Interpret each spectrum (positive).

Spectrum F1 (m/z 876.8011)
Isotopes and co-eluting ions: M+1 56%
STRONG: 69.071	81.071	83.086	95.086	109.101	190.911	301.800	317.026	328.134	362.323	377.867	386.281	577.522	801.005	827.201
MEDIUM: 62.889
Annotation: Ion formula probably C55H106NO6+. Observed at 47.8 min. CE 30.

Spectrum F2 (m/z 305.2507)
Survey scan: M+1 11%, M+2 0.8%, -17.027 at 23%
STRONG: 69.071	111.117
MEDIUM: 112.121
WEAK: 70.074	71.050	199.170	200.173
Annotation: Ion formula probably C16H34NO4+. What was isolated is the M+1 isotope of that ion. Confidence 0.54. Observed at 47.9 min. CE 30.

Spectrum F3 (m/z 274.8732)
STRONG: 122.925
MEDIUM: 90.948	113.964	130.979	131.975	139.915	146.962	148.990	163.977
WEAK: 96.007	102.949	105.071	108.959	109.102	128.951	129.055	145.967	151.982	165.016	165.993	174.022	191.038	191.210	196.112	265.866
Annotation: Reads as inorganic or metal-containing ion. Confidence 0.80. Observed at 48.0 min. CE 30.

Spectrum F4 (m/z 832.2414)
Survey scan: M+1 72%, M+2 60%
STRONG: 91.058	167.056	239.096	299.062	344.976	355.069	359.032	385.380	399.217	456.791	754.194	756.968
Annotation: Reads as siloxane background ion. A better scan would help confirm this. Confidence 0.93. Observed at 48.0 min. CE 30.

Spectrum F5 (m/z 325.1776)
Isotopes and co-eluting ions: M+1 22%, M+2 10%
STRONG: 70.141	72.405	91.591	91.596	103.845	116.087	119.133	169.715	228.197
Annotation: The ion is C16H30KO4+. This ion alone may not settle the call. Some main peaks are unassigned, so the spectrum may be mixed. Observed at 48.1 min. CE 30.

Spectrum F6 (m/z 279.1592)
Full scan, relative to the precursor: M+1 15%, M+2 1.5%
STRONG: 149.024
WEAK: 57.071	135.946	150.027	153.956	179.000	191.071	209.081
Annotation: [M+H]+ of C16H22O4; a weak lead is Dibutyl phthalate, CCCCOC(=O)c1ccccc1C(=O)OCCCC or something close to it. Class: Benzene and substituted derivatives. Confidence 0.55. Observed at 48.2 min. CE 30.
Ranked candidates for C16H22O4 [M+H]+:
  0.55 Dibutyl phthalate, CCCCOC(=O)c1ccccc1C(=O)OCCCC
  0.11 Diisobutyl phthalate, CC(C)COC(=O)c1ccccc1C(=O)OCC(C)C
  0.34 other
Peaks:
  57.071 = C4H9+
  149.024 = C8H5O3+
  209.081 = C11H13O4+ (loss of C5H10)

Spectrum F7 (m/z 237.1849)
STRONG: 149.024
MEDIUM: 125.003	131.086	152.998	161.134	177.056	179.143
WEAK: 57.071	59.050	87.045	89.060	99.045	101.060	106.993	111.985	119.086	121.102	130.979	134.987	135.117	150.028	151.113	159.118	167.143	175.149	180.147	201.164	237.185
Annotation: Likely formula C15H24O2 ([M+H]+, ion C15H25O2+). Some main peaks are unassigned, so the spectrum may be mixed. The spectrum may be mixed. Observed at 48.2 min. CE 30.

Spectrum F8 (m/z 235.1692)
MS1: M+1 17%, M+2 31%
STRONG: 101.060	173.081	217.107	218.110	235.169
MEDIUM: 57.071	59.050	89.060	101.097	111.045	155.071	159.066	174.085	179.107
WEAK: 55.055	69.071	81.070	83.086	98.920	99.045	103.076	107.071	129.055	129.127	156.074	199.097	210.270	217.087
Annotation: The ion is C15H23O2+. This ion alone may not settle the call. Some main peaks are unassigned, so the spectrum may be mixed. Observed at 48.3 min. CE 30.

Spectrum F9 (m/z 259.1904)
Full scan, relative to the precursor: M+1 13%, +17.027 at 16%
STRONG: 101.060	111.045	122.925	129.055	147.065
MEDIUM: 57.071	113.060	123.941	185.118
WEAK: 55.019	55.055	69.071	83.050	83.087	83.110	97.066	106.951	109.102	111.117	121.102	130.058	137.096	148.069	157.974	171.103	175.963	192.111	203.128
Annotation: Likely formula C14H26O4 ([M+H]+, ion C14H27O4+). Class: Fatty Acyls. Confidence 0.95. Observed at 48.3 min. CE 30.
Ranked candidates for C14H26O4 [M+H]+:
  0.30 dibutyladipate, CCCCOC(=O)CCCCC(=O)OCCCC
  0.19 Diisobutyl adipate, CC(C)COC(=O)CCCCC(=O)OCC(C)C
  0.51 other
Peaks:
  55.019 = C3H3O+
  55.055 = C4H7+
  57.071 = C4H9+
  69.071 = C5H9+
  83.087 = C6H11+
  101.060 = C5H9O2+
  111.045 = C6H7O2+
  111.117 = C8H15+
  113.060 = C6H9O2+
  121.102 = C9H13+
  129.055 = C6H9O3+
  137.096 = C9H13O+
  147.065 = C6H11O4+
  171.103 = C9H15O3+ (loss of C5H12O)
  185.118 = C10H17O3+ (loss of C4H10O)
  203.128 = C10H19O4+ (loss of C4H8)

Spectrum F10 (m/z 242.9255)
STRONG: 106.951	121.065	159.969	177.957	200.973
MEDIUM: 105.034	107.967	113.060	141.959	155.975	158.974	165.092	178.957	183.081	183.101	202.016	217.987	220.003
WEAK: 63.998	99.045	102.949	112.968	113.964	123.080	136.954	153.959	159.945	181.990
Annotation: Reads as inorganic or metal-containing ion. Confidence 0.80. The spectrum may be mixed. Observed at 48.4 min. CE 30.

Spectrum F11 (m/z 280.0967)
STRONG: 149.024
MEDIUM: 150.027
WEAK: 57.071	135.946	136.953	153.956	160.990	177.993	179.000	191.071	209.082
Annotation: Ranked ion formulas (unconfirmed): C17H14NO3+ (score 0.80, explains 34%). Top candidate: [M+H]+ of C17H13NO3. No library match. The spectrum may be mixed. Observed at 48.5 min. CE 30.

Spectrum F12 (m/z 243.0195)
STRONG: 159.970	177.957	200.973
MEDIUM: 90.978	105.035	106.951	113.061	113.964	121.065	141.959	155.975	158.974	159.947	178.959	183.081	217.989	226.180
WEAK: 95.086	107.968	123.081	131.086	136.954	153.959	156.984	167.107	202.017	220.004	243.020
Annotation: Reads as inorganic or metal-containing ion. Confidence 0.80. The spectrum may be mixed. Observed at 48.6 min. CE 30.

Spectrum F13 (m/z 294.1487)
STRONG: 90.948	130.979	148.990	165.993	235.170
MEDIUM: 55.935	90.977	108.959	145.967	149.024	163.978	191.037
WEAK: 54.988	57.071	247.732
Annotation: Probably not a sample metabolite as such: iron adduct ion, FeC12H30O4+. Confidence 0.76. Observed at 48.7 min. CE 30.

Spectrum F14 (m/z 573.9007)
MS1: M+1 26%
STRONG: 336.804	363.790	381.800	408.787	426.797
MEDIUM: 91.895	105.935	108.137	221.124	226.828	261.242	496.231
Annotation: Reads as inorganic or metal-containing ion. Confidence 0.65. Observed at 48.8 min. CE 30.

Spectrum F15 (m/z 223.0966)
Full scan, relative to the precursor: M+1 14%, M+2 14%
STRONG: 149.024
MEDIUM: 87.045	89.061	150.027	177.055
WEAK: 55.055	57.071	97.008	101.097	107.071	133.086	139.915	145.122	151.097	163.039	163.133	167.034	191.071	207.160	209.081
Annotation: [M+H]+ of C12H14O4, probably Diethyl phthalate, CCOC(=O)c1ccccc1C(=O)OCC. Class: Benzene and substituted derivatives. Confidence 0.85. Observed at 48.9 min. CE 30.
Ranked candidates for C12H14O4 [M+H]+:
  0.85 Diethyl phthalate, CCOC(=O)c1ccccc1C(=O)OCC
  0.15 other
Peaks:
  57.071 = C4H9+
  87.045 = C4H7O2+
  89.061 = C4H9O2+
  107.071 = C4H11O3+
  149.024 = C8H5O3+ (loss of C4H10O)
  163.039 = C9H7O3+ (loss of C3H8O)
  177.055 = C10H9O3+ (loss of C2H6O)
  209.081 = C11H13O4+ (loss of CH2)

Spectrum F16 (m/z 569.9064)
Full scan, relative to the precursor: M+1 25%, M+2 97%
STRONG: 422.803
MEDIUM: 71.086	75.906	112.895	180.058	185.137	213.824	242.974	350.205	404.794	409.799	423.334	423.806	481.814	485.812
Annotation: Reads as inorganic or metal-containing ion. Confidence 0.65. Observed at 48.9 min. CE 30.

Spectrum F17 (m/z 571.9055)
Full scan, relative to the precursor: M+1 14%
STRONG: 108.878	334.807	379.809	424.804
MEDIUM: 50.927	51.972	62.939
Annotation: Reads as inorganic or metal-containing ion. Confidence 0.65. Observed at 48.9 min. CE 30.

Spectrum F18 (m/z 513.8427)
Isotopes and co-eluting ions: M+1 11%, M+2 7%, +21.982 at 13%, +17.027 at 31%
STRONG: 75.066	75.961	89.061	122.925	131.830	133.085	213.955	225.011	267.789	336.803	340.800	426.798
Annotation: Reads as inorganic or metal-containing ion. Confidence 0.65. Observed at 48.9 min. CE 30.

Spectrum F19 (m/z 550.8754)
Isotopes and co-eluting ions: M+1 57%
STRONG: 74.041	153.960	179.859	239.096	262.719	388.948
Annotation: Reads as inorganic or metal-containing ion. Confidence 0.65. Observed at 48.9 min. CE 30.

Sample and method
Study organism: Reticulitermes speratus
Instrument: Q Exactive
This injection: tissue: King food; organism: Reticulitermes speratus; isolate: KF_MT548
